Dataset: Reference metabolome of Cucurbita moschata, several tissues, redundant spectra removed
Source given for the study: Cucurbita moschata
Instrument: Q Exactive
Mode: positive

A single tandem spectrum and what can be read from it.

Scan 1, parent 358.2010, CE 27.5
strong (>30%): 107.0494 [C7H7O+] 358.2007 [C21H28NO4+ precursor]
medium (5-30%): 94.0656 [C6H8N+] 170.0599 [C11H8NO+] 185.0834 [C12H11NO+•]
weak (<5%): 57.0707 [C4H9+] 108.0812 122.0601 124.0757 136.0755 184.0756 186.0912 198.0910 [C13H12NO+] 212.1073 214.0864 231.1225 234.1490 236.1643 252.1592 [C14H22NO3+] 314.1743
Assignment: Ion formula probably C21H28NO4+.
